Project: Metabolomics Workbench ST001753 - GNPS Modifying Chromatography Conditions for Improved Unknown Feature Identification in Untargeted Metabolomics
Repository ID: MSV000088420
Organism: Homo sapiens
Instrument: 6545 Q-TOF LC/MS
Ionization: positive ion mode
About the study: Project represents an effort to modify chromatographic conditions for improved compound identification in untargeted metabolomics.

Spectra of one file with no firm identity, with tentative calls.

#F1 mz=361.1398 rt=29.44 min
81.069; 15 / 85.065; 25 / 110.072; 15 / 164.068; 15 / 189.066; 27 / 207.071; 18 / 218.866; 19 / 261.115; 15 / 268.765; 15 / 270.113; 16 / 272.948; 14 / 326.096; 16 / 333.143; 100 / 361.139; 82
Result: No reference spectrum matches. Formula: undetermined. Losses from the precursor: CO to 333.143. Small ions: 85.065 C5H9O+.

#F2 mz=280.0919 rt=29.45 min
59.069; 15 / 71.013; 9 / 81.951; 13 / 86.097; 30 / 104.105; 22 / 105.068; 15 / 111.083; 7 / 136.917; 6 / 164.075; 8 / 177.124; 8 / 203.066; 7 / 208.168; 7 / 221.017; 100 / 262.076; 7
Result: Tentatively Glycero-3-phosphocholine, C[N+](C)(C)CCOP(=O)([O-])OCC(O)CO (C8H20NO6P, [M+Na]+). Likely class: Glycerophospholipids.
Assigned peaks: m/z 71.013 C3H3O2+; m/z 86.097 C5H12N+; m/z 221.017 C5H11NaO6P+ (loss of C3H9N)
Ranked candidates for C8H20NO6P [M+Na]+: Glycero-3-phosphocholine, C[N+](C)(C)CCOP(=O)([O-])OCC(O)CO: 0.62; beta-glycerylphosphocholine, C[N+](C)(C)CCOP(=O)([O-])OC(CO)CO: 0.14; not listed: 0.24

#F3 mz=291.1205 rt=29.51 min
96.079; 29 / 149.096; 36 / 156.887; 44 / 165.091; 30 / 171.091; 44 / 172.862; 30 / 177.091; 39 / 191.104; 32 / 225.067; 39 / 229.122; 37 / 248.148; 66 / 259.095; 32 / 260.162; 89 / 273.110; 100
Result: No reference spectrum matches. Formula: undetermined. Losses from the precursor: H2O to 273.110, CH4O to 259.095.

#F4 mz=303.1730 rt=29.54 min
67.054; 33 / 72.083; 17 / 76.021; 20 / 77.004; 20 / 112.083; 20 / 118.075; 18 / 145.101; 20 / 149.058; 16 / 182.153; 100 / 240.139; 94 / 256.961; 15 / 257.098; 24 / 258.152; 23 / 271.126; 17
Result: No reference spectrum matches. Formula: undetermined. Losses from the precursor: CH3NO to 258.152. Small ions: 145.101 C11H13+, 67.054 C5H7+.

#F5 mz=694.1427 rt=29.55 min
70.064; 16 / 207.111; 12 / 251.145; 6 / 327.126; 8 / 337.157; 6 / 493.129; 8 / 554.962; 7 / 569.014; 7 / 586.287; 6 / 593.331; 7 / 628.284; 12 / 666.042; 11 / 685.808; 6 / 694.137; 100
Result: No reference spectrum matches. Formula: undetermined. Small ions: 70.064 C4H8N+. Often a marker: 70.064 (proline immonium); isomers are possible.

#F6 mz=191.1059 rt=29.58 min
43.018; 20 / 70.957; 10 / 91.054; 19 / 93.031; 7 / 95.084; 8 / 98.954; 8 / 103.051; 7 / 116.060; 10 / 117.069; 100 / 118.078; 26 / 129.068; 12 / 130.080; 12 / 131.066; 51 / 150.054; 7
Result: C12H15O2+; most likely C12H14O2 as [M+H]+. No structure assigned.
Assigned peaks: m/z 43.018 C2H3O+; m/z 91.054 C7H7+; m/z 95.084 C7H11+ (loss of C5H4O2); m/z 117.069 C9H9+ (loss of C3H6O2)

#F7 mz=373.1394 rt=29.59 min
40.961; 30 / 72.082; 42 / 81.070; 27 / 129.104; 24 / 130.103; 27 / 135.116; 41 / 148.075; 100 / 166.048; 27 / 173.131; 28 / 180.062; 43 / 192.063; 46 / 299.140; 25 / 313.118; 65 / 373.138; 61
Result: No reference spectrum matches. Formula: undetermined. Losses from the precursor: C2H4O2 to 313.118, C2H2O3 to 299.140. Small ions: 135.116 C10H15+, 81.070 C6H9+, 72.082 C4H10N+.

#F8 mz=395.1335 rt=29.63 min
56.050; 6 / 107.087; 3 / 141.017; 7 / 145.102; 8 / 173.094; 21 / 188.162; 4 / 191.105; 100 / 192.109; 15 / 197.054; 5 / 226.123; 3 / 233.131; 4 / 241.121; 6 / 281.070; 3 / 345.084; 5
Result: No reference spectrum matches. Formula: undetermined. Small ions: 145.102 C11H13+, 56.050 C3H6N+.

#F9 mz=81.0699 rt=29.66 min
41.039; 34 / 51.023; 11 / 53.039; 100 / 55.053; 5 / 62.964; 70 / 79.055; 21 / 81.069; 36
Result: Best ion formula, uncertain: C6H9+.
Assigned peaks: m/z 41.039 C3H5+ (loss of C3H4); m/z 51.023 C4H3+ (loss of C2H6); m/z 53.039 C4H5+ (loss of C2H4); m/z 55.053 C4H7+ (loss of C2H2); m/z 81.069 C6H9+ precursor

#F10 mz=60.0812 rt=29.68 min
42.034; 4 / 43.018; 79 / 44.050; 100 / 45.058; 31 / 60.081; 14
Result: Composition C3H10N+; not identified further. Possibly formed in the source.
Assigned peaks: m/z 44.050 C2H6N+ (loss of CH4); m/z 60.081 C3H10N+ precursor

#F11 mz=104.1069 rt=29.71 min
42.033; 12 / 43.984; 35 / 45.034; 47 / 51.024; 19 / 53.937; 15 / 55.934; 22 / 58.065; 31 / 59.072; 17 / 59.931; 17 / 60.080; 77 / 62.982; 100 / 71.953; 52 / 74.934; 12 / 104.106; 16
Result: Composition C5H14NO+; not identified further. Much of the strong signal is not assigned to this ion.

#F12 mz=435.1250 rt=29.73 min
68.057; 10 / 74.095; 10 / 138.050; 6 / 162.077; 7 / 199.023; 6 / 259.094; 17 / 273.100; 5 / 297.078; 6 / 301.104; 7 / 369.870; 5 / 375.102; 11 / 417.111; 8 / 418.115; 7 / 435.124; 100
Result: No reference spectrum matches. Formula: undetermined. Losses from the precursor: C2H4O2 to 375.102, C6H8O6 to 259.094.

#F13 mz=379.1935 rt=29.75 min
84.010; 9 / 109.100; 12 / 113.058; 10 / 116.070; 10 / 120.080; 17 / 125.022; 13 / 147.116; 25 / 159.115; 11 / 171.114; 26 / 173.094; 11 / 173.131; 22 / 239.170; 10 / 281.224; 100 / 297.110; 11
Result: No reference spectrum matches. Formula: undetermined. Small ions: 120.080 C8H10N+, 116.070 C5H10NO2+. Often a marker: 120.080 (phenylalanine immonium); isomers are possible.

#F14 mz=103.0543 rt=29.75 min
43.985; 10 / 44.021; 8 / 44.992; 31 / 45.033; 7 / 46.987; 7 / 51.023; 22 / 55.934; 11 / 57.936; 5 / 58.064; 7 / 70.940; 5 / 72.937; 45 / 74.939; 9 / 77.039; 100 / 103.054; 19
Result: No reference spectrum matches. Formula: undetermined. Small ions: 77.039 C6H5+, 51.023 C4H3+.

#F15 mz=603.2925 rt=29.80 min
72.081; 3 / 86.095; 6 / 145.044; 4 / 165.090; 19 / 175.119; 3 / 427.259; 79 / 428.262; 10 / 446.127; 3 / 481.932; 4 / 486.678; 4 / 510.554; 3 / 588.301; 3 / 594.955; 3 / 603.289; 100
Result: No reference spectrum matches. Formula: undetermined. Losses from the precursor: C6H8O6 to 427.259. Small ions: 86.095 C5H12N+.
